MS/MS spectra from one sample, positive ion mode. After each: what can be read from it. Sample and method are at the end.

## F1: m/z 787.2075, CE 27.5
FAINT [0-10%]: 57.034; 89.039; 97.029; 117.034 [C8H5O+]; 129.055; 137.023; 149.060; 153.018; 195.065; 229.049 [C13H9O4+]; 257.044; 287.055; 339.107 | MODERATE [10-50%]: 71.050 [C4H7O+]; 85.029 [C4H5O2+]; 145.028 [C9H5O2+]; 177.055 [C10H9O3+] | INTENSE [50-100%]: 303.050 [C15H11O7+]
Interpretation: [M+H]+ of C37H38O19; a weak lead is COc1cc(C=CC(=O)OC2C(Oc3c(-c4ccc(O)c(O)c4)oc4cc(O)cc(O)c4c3=O)OC(COC3OC(C)C(O)C(O)C3O)C(O)C2O)ccc1O or something close to it. Likely class: Flavonoids.

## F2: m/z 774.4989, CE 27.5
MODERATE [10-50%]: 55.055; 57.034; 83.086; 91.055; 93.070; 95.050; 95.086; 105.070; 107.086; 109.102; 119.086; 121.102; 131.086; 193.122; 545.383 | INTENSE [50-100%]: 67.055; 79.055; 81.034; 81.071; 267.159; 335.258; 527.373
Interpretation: Fragments with one fitting formula: 131.086 C10H11+, 121.102 C9H13+, 119.086 C9H11+, 109.102 C8H13+, 107.086 C8H11+, 105.070 C8H9+, 95.086 C7H11+, 95.050 C6H7O+, 93.070 C7H9+, 91.055 C7H7+.

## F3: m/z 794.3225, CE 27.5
FAINT [0-10%]: 91.055 [C7H7+]; 93.034 [C6H5O+]; 95.050 [C6H7O+]; 107.049 [C7H7O+]; 148.052; 153.091 [C9H13O2+]; 167.071 [C9H11O3+]; 263.091 [C14H15O5+] | MODERATE [10-50%]: 103.055 [C8H7+]; 106.042 [C7H6O+•]; 121.065 [C8H9O+]; 131.049 [C9H7O+]; 137.060 [C8H9O2+]; 149.060 [C9H9O2+]; 151.039 [C8H7O3+]; 163.075 [C10H11O2+]; 177.055 [C10H9O3+]; 181.050 [C9H9O4+]; 181.086 [C10H13O3+]; 387.144 [C21H23O7+] | INTENSE [50-100%]: 191.070 [C11H11O3+]; 209.081 [C11H13O4+]
Interpretation: [M+NH4]+ of C38H48O17; a weak lead is COc1cc(C(O)C(CO)Oc2c(OC)cc(C3OC(c4cc(OC)c(O)c(OC)c4)C4COCC34)cc2OC)ccc1OC1OC(CO)C(O)C(O)C1O or something close to it.

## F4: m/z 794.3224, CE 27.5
FAINT [0-10%]: 85.029 [C4H5O2+]; 91.055 [C7H7+]; 93.034 [C6H5O+]; 125.060 [C7H9O2+]; 148.052; 153.091 [C9H13O2+] | MODERATE [10-50%]: 103.055 [C8H7+]; 106.042 [C7H6O+•]; 121.065 [C8H9O+]; 131.049 [C9H7O+]; 149.060 [C9H9O2+]; 163.075 [C10H11O2+]; 167.070 [C9H11O3+]; 177.055 [C10H9O3+]; 181.050 [C9H9O4+]; 181.086 [C10H13O3+]; 263.092 [C14H15O5+]; 387.144 [C21H23O7+] | INTENSE [50-100%]: 137.060 [C8H9O2+]; 151.039 [C8H7O3+]; 191.070 [C11H11O3+]; 209.081 [C11H13O4+]
Interpretation: [M+NH4]+ of C38H48O17; a weak lead is COc1cc(C(O)C(CO)Oc2c(OC)cc(C3OC(c4cc(OC)c(O)c(OC)c4)C4COCC34)cc2OC)ccc1OC1OC(CO)C(O)C(O)C1O or something close to it. Likely class: Lignan glycosides.

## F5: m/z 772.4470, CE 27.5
MODERATE [10-50%]: 55.055 [C4H7+]; 67.055 [C5H7+]; 69.071 [C5H9+]; 79.055 [C6H7+]; 91.055 [C7H7+]; 95.086 [C7H11+]; 105.070 [C8H9+]; 117.070 [C9H9+]; 119.086 [C9H11+]; 121.101 [C9H13+]; 135.117 [C10H15+]; 145.101 [C11H13+]; 275.201 [C18H27O2+]; 349.238 [C21H33O4+]; 477.284 [C27H41O7+]; 557.347 | INTENSE [50-100%]: 81.071 [C6H9+]; 93.070 [C7H9+]; 107.086 [C8H11+]; 163.112 [C11H15O+]; 227.128 [C12H19O4+]; 283.154 [C15H23O5+]
Interpretation: Likely formula C39H62O14 ([M+NH4]+, ion C39H66NO14+).

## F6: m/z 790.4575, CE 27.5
MODERATE [10-50%]: 69.071 [C5H9+]; 95.050 [C6H7O+]; 95.086 [C7H11+]; 97.065 [C6H9O+]; 105.070 [C8H9+]; 107.049 [C7H7O+]; 107.086 [C8H11+]; 119.086 [C9H11+]; 135.117 [C10H15+]; 145.101 [C11H13+]; 163.112 [C11H15O+]; 283.154 [C15H23O5+]; 301.164 [C15H25O6+]; 477.285 [C27H41O7+]; 495.296 [C27H43O8+] | INTENSE [50-100%]: 67.055 [C5H7+]; 79.055 [C6H7+]; 81.070 [C6H9+]; 91.055 [C7H7+]; 93.070 [C7H9+]; 121.101 [C9H13+]; 265.143 [C15H21O4+]
Interpretation: Tentative composition C39H68NO15+.

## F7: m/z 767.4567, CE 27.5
MODERATE [10-50%]: 67.055 [C5H7+]; 81.071 [C6H9+]; 85.029 [C4H5O2+]; 93.070 [C7H9+]; 95.013 [C5H3O2+]; 97.029 [C5H5O2+]; 105.070 [C8H9+]; 119.086 [C9H11+]; 121.101 [C9H13+]; 133.101 [C10H13+]; 135.117 [C10H15+]; 147.117 [C11H15+]; 149.132 [C11H17+]; 161.132 [C12H17+]; 189.164 [C14H21+]; 203.180 [C15H23+] | INTENSE [50-100%]: 95.086 [C7H11+]; 107.086 [C8H11+]; 109.102 [C8H13+]; 141.018 [C6H5O4+]; 423.362 [C30H47O+]; 441.373 [C30H49O2+]
Interpretation: [M+H]+ of C41H66O13; probably Soyasaponin IV, CC1(C)CC(O)C2(C)CCC3(C)C(=CCC4C5(C)CCC(OC6OC(C(=O)O)C(O)C(O)C6OC6OCC(O)C(O)C6O)C(C)(CO)C5CCC43C)C2C1 or a near isomer. Likely class: Prenol lipids.
Ranked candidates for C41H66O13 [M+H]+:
- Soyasaponin IV, CC1(C)CC(O)C2(C)CCC3(C)C(=CCC4C5(C)CCC(OC6OC(C(=O)O)C(O)C(O)C6OC6OCC(O)C(O)C6O)C(C)(CO)C5CCC43C)C2C1 0.18
- none of these 0.82

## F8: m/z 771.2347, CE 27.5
FAINT [0-10%]: 57.034 [C3H5O+]; 69.034; 83.050 [C5H7O+]; 111.044 [C6H7O2+]; 129.055 [C6H9O3+]; 147.065; 151.039; 153.018 [C7H5O4+]; 229.050; 257.045; 274.047; 285.039; 318.069; 329.065 [C17H13O7+]; 359.076 [C18H15O8+]; 383.075; 463.124 [C22H23O11+] | MODERATE [10-50%]: 71.050 [C4H7O+]; 85.029 [C4H5O2+]; 302.042 [C15H10O7+•]; 479.118 [C22H23O12+] | INTENSE [50-100%]: 317.065 [C16H13O7+]
Interpretation: [M+H]+ of C34H42O20; a weak lead is COc1cc(-c2oc3cc(OC4OC(COC5OC(C)C(O)C(O)C5O)C(O)C(O)C4O)cc(O)c3c(=O)c2OC2OC(C)C(O)C(O)C2O)ccc1O or something close to it. Likely class: Flavonoids.

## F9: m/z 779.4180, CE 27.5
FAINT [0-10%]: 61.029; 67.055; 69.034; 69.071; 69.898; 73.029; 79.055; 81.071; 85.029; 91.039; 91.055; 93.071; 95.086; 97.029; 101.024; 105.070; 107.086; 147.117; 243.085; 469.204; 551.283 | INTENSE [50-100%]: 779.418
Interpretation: Fragments with one fitting formula: 147.117 C11H15+, 107.086 C8H11+, 105.070 C8H9+, 101.024 C4H5O3+, 97.029 C5H5O2+, 95.086 C7H11+, 91.055 C7H7+, 91.039 C3H7O3+.

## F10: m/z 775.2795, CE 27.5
FAINT [0-10%]: 85.029 [C4H5O2+]; 91.055 [C7H7+]; 115.054 [C9H7+]; 119.049 [C8H7O+]; 147.044 [C9H7O2+]; 171.065 [C8H11O4+]; 205.085 [C12H13O3+]; 233.080 [C13H13O4+]; 357.133 [C20H21O6+] | MODERATE [10-50%]: 117.070 [C9H9+]; 123.044 [C7H7O2+]; 137.060 [C8H9O2+]; 145.065 [C10H9O+]; 173.060 [C11H9O2+]; 235.096 [C13H15O4+]; 385.128 [C21H21O7+]; 387.143 [C21H23O7+]; 417.155 [C22H25O8+]; 613.227 [C32H37O12+ (loss of C6H10O5)]; 775.280 [C38H47O17+ (precursor)] | INTENSE [50-100%]: 167.070 [C9H11O3+]; 181.049 [C9H9O4+]
Interpretation: Likely formula C38H46O17 ([M+H]+, ion C38H47O17+). Likely class: Lignan glycosides.

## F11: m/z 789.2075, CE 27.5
FAINT [0-10%]: 71.050 [C4H7O+]; 129.055; 137.023; 153.018 [C7H5O4+]; 165.018; 217.050; 245.045; 273.039; 303.050 [C15H11O7+]; 320.049 | MODERATE [10-50%]: 85.029 [C4H5O2+]; 481.097 [C21H21O13+] | INTENSE [50-100%]: 319.044 [C15H11O8+]
Interpretation: [M+H]+ of C33H40O22; a weak lead is CC1OC(Oc2c(-c3cc(O)c(O)c(O)c3)oc3cc(O)cc(O)c3c2=O)C(OC2OC(CO)C(O)C(OC3OC(CO)C(O)C(O)C3O)C2O)C(O)C1O or something close to it. Likely class: Flavonoids.

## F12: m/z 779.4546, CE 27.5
FAINT [0-10%]: 61.029 [C2H5O2+]; 67.055 [C5H7+]; 69.034 [C4H5O+]; 73.029 [C3H5O2+]; 79.055 [C6H7+]; 81.034 [C5H5O+]; 81.071 [C6H9+]; 85.029 [C4H5O2+]; 91.040 [C3H7O3+]; 91.055 [C7H7+]; 93.071 [C7H9+]; 95.086 [C7H11+]; 97.029 [C5H5O2+]; 101.024 [C4H5O3+]; 105.071 [C8H9+]; 107.086 [C8H11+]; 121.101 [C9H13+]; 243.085; 283.152 [C13H24NaO5+]; 501.232; 519.293 [C27H44NaO8+] | INTENSE [50-100%]: 779.455 [C40H68NaO13+ (precursor)]
Interpretation: Likely formula C40H68O13 ([M+Na]+, ion C40H68NaO13+).

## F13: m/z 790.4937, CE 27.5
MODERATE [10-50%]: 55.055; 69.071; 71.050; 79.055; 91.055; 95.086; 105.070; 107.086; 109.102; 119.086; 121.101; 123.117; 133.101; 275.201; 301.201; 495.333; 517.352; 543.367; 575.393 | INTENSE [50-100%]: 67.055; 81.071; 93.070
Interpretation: Fragments with one fitting formula: 133.101 C10H13+, 123.117 C9H15+, 121.101 C9H13+, 119.086 C9H11+, 109.102 C8H13+, 107.086 C8H11+, 105.070 C8H9+, 95.086 C7H11+, 93.070 C7H9+, 91.055 C7H7+.

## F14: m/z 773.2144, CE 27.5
FAINT [0-10%]: 57.034; 61.029; 76.022; 81.034; 83.050; 91.055; 97.029; 119.049; 129.055 [C6H9O3+]; 137.023; 147.044 [C9H7O2+]; 147.064; 153.018; 179.049; 229.050 [C13H9O4+]; 257.044; 304.053; 308.092; 465.103 | MODERATE [10-50%]: 71.050 [C4H7O+]; 85.029 [C4H5O2+] | INTENSE [50-100%]: 303.050 [C15H11O7+]
Interpretation: Likely formula C33H40O21 ([M+H]+, ion C33H41O21+).
Ranked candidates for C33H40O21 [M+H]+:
- CC1OC(OC2C(Oc3c(-c4ccc(O)c(O)c4)oc4cc(OC5OC(CO)C(O)C(O)C5O)cc(O)c4c3=O)OC(CO)C(O)C2O)C(O)C(O)C1O 0.08
- CC1OC(OCC2OC(Oc3c(-c4ccc(O)cc4)oc4cc(O)c(OC5OC(CO)C(O)C(O)C5O)c(O)c4c3=O)C(O)C(O)C2O)C(O)C(O)C1O 0.04
- CC1OC(OCC2OC(Oc3cc(O)c4c(=O)c(OC5OC(CO)C(O)C(O)C5O)c(-c5ccc(O)c(O)c5)oc4c3)C(O)C(O)C2O)C(O)C(O)C1O 0.03
- none of these 0.85

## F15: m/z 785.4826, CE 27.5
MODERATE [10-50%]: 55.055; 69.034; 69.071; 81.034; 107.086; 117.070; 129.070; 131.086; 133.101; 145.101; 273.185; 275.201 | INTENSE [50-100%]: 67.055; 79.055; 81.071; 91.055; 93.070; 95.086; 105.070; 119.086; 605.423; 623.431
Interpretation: Losses from the precursor: C6H10O5 to 623.431. Fragments with one fitting formula: 145.101 C11H13+, 133.101 C10H13+, 131.086 C10H11+, 129.070 C10H9+, 119.086 C9H11+, 117.070 C9H9+, 107.086 C8H11+, 105.070 C8H9+, 95.086 C7H11+, 93.070 C7H9+, 91.055 C7H7+.

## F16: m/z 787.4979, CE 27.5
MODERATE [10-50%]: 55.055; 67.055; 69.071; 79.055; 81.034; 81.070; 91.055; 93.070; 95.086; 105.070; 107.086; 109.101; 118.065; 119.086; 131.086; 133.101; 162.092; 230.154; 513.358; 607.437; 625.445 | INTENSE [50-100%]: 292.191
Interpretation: Losses from the precursor: C6H10O5 to 625.445, C6H12O6 to 607.437. Fragments with one fitting formula: 133.101 C10H13+, 131.086 C10H11+, 119.086 C9H11+, 118.065 C8H8N+, 109.101 C8H13+, 107.086 C8H11+, 105.070 C8H9+, 95.086 C7H11+, 93.070 C7H9+, 91.055 C7H7+, 81.070 C6H9+, 81.034 C5H5O+.

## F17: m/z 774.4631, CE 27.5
MODERATE [10-50%]: 55.055 [C4H7+]; 79.055 [C6H7+]; 93.070 [C7H9+]; 95.086 [C7H11+]; 105.070 [C8H9+]; 107.086 [C8H11+]; 109.102 [C8H13+]; 119.086 [C9H11+]; 121.101 [C9H13+]; 151.112 [C10H15O+]; 161.096 [C11H13O+]; 179.107 [C11H15O2+]; 215.128 [C11H19O4+]; 253.143 [C14H21O4+]; 261.222 [C18H29O+]; 577.372 [C33H53O8+ (loss of C6H15NO6)] | INTENSE [50-100%]: 67.055 [C5H7+]; 81.071 [C6H9+]; 91.055 [C7H7+]; 133.101 [C10H13+]; 317.159 [C15H25O7+]; 335.258 [C21H35O3+]
Interpretation: Likely formula C39H64O14 ([M+NH4]+, ion C39H68NO14+).

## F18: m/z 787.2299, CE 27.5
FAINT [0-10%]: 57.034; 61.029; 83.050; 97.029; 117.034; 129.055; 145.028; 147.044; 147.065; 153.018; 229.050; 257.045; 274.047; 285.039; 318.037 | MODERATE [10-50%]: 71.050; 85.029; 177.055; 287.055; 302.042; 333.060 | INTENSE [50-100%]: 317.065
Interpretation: Fragments with one fitting formula: 129.055 C6H9O3+, 85.029 C4H5O2+.

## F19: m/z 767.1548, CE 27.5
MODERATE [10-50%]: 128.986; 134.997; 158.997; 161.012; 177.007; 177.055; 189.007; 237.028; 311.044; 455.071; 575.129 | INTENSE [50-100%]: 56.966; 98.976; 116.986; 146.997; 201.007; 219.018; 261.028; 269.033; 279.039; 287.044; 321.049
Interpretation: No annotation.

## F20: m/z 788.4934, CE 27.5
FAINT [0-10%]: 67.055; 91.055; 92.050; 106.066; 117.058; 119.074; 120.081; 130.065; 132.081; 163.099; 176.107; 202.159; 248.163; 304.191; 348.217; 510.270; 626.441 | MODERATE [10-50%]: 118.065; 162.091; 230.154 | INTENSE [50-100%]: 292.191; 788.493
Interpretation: Fragments with one fitting formula: 118.065 C8H8N+, 92.050 C6H6N+.

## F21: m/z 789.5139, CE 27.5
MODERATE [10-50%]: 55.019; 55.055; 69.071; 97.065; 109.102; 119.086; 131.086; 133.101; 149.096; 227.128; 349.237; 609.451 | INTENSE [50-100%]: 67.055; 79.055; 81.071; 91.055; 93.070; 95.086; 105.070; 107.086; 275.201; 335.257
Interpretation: Losses from the precursor: C6H12O6 to 609.451. Fragments with one fitting formula: 149.096 C10H13O+, 133.101 C10H13+, 131.086 C10H11+, 119.086 C9H11+, 109.102 C8H13+, 107.086 C8H11+, 105.070 C8H9+, 97.065 C6H9O+, 95.086 C7H11+, 93.070 C7H9+, 91.055 C7H7+.

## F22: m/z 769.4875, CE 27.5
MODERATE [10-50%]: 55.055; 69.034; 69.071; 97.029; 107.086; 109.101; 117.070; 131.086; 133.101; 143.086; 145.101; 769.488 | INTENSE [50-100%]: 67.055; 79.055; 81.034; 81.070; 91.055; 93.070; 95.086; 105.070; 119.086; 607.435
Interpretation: Losses from the precursor: C6H10O5 to 607.435. Fragments with one fitting formula: 145.101 C11H13+, 143.086 C11H11+, 133.101 C10H13+, 131.086 C10H11+, 119.086 C9H11+, 117.070 C9H9+, 109.101 C8H13+, 107.086 C8H11+, 105.070 C8H9+, 97.029 C5H5O2+, 95.086 C7H11+, 93.070 C7H9+, 91.055 C7H7+, 81.070 C6H9+.

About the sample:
Species named by the depositors: Sesbania cannabina
Acquired on: Q Exactive
Data set: Reference metabolome of Sesbania cannabina, several tissues, redundant spectra removed
